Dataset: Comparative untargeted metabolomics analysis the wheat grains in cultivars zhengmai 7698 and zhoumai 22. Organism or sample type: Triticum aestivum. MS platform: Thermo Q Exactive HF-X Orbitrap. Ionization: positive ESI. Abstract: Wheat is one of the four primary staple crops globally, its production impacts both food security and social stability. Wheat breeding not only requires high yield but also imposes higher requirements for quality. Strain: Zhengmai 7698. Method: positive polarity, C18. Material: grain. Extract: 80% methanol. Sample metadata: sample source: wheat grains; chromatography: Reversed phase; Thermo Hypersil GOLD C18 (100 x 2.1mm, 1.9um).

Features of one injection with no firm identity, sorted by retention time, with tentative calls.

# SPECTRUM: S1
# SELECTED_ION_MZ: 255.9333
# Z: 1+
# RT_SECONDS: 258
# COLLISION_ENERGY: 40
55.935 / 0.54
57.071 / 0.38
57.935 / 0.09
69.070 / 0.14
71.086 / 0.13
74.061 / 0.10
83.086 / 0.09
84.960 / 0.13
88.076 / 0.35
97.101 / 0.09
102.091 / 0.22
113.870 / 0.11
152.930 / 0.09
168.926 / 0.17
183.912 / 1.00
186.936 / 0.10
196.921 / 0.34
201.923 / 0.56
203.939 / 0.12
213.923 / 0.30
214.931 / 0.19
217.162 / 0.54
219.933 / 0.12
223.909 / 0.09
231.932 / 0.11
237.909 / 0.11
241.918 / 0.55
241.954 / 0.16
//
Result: Reads as inorganic or metal-containing ion. The spectrum may be mixed.

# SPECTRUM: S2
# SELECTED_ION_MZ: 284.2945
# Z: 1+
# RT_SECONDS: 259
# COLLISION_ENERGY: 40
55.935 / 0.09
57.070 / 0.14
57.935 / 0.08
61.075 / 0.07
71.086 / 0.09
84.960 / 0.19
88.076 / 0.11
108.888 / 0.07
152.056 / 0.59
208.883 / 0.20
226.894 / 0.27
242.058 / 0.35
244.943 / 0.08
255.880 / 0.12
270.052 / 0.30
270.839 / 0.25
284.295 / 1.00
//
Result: Tentative composition C18H38NO+. This spectrum alone may not be enough to confirm it. Much of the strong signal is not assigned to this ion. The spectrum may be mixed.

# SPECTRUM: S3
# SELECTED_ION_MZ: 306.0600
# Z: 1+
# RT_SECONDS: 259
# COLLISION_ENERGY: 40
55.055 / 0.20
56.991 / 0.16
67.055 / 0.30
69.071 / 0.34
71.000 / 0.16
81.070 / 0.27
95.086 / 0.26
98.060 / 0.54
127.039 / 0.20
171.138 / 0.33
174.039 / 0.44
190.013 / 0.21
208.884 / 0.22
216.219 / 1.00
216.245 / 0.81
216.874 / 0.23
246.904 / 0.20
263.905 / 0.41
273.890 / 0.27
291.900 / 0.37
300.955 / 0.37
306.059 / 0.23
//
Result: Tentative composition C10H13KN5O4+. This ion alone may not settle the call. The spectrum may be mixed.

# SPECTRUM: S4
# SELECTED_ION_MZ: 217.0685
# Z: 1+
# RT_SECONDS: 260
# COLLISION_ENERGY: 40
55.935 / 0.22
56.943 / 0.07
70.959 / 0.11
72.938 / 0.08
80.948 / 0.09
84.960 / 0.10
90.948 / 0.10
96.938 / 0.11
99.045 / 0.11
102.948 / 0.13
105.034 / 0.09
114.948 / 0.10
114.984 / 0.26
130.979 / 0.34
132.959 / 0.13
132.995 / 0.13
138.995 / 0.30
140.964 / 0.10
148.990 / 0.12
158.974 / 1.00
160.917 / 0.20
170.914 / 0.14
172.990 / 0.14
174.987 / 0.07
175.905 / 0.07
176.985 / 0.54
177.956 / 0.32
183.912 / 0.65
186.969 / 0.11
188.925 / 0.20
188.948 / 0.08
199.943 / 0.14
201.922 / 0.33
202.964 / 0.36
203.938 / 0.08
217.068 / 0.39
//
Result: Reads as inorganic or metal-containing ion. The spectrum may be mixed.

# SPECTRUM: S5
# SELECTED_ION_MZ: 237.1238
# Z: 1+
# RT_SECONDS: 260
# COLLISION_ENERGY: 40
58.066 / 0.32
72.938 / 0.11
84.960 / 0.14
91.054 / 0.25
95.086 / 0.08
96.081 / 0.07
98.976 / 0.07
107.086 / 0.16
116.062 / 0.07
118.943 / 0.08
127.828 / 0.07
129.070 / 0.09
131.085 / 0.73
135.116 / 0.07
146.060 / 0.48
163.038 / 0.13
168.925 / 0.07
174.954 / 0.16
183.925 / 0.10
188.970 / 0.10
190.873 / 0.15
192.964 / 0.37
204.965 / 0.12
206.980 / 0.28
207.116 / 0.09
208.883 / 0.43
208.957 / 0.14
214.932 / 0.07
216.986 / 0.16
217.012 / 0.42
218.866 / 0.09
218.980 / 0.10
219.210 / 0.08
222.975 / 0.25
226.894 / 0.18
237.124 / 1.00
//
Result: Mass differences fit C3H9NO2 to 146.060. Fragments with one fitting formula: 135.116 C10H15+, 131.085 C10H11+, 129.070 C10H9+, 107.086 C8H11+, 96.081 C6H10N+, 95.086 C7H11+, 91.054 C7H7+, 58.066 C3H8N+. The spectrum may be mixed.

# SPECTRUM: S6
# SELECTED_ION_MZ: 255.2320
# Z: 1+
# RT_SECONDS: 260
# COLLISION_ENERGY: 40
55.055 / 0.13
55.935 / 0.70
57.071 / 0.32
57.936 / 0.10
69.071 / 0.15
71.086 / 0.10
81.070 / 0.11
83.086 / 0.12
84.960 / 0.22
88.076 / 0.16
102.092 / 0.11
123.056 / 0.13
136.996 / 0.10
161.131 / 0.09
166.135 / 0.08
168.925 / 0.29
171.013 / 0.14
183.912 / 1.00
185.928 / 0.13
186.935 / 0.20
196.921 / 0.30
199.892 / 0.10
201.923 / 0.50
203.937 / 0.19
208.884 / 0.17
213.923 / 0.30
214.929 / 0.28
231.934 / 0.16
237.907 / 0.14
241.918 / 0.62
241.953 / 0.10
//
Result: Tentative composition C16H31O2+. This spectrum alone may not be enough to confirm it. Much of the strong signal is not assigned to this ion. The spectrum may be mixed.

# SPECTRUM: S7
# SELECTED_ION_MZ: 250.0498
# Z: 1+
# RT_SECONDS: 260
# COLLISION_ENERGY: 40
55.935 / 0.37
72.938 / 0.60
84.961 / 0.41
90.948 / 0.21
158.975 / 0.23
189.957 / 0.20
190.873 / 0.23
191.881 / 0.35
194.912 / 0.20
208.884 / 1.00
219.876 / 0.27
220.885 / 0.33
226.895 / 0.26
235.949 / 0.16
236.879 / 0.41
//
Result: Reads as inorganic or metal-containing ion. The spectrum may be mixed.

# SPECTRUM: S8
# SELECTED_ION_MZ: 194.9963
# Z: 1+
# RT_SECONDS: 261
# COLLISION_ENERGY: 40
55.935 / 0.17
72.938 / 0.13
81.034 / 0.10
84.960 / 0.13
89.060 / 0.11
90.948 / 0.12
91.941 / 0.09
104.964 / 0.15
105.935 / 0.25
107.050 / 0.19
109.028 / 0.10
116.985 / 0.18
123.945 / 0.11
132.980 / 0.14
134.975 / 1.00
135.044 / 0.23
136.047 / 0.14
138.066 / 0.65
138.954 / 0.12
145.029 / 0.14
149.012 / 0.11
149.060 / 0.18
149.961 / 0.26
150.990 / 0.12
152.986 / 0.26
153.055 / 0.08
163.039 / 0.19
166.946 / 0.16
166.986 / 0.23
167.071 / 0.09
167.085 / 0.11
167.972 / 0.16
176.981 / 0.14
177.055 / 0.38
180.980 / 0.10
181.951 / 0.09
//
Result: Mass differences fit C2H4O2 to 134.975. The spectrum may be mixed.

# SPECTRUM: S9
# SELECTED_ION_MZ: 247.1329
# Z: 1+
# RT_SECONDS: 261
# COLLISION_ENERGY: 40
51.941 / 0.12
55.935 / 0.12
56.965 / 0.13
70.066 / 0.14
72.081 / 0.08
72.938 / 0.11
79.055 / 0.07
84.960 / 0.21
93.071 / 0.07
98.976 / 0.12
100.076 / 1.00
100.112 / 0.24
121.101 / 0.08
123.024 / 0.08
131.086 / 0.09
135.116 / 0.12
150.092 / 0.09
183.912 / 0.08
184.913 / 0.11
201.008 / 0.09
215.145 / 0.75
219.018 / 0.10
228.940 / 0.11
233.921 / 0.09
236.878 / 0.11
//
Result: Fragments with one fitting formula: 135.116 C10H15+, 131.086 C10H11+, 121.101 C9H13+, 100.112 C6H14N+, 100.076 C5H10NO+, 93.071 C7H9+, 79.055 C6H7+, 72.081 C4H10N+, 70.066 C4H8N+. The spectrum may be mixed.

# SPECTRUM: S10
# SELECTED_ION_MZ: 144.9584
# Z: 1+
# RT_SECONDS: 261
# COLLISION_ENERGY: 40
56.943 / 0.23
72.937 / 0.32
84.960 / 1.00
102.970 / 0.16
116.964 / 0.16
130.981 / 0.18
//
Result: Reads as inorganic or metal-containing ion. The spectrum may be mixed.

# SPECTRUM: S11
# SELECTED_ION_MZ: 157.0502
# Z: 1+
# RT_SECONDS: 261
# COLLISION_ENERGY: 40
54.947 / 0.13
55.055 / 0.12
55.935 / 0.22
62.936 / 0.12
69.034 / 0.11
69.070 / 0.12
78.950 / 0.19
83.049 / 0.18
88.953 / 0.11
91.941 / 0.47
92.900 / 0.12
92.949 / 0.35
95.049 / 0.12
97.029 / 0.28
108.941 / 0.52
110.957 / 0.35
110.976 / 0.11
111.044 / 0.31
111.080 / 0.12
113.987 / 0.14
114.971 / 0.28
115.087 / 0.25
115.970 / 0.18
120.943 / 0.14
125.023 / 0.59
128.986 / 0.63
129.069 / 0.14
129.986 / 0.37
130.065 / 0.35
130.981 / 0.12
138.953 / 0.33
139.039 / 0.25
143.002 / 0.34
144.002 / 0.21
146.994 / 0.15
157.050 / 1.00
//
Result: Mass differences fit H2O to 139.039, CH4O to 125.023, CH2O2 to 111.044, C2H4O2 to 97.029. Fragments with one fitting formula: 111.044 C6H7O2+, 97.029 C5H5O2+, 83.049 C5H7O+, 69.070 C5H9+, 69.034 C4H5O+, 55.055 C4H7+. The spectrum may be mixed.

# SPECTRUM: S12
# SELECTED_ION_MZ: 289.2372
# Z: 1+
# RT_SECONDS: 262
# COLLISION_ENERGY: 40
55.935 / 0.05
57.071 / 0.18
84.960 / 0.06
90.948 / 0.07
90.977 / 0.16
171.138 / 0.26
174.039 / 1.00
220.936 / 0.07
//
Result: Ion C16H33O4+, likely [M+H]+ of C16H32O4; structure open. Much of the strong signal is not assigned to this ion. The spectrum may be mixed.

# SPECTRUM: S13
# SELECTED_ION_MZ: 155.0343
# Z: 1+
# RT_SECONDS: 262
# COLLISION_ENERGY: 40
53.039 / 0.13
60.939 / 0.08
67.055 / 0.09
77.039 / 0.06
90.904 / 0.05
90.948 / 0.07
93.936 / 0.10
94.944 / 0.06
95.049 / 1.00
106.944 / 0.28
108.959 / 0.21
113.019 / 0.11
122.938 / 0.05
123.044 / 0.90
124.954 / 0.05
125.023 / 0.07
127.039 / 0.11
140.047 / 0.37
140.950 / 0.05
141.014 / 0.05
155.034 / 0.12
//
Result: Ion C7H7O4+, likely [M+H]+ of C7H6O4; structure open. The spectrum may be mixed.

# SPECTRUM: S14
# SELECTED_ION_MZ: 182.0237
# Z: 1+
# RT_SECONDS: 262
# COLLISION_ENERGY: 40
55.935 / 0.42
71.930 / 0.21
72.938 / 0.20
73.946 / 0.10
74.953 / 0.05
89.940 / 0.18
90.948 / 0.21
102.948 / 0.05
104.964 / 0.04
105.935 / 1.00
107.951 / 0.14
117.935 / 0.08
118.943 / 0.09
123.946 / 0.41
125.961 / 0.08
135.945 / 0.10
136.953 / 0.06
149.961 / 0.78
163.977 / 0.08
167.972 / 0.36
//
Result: Reads as inorganic or metal-containing ion. The spectrum may be mixed.

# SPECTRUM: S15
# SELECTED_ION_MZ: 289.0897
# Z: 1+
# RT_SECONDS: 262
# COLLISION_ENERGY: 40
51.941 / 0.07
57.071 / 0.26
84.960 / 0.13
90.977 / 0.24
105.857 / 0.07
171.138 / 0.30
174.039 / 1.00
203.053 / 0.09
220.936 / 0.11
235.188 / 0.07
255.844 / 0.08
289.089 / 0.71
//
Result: Tentative composition C10H18NaO8+. This spectrum alone may not be enough to confirm it. Much of the strong signal is not assigned to this ion. The spectrum may be mixed.
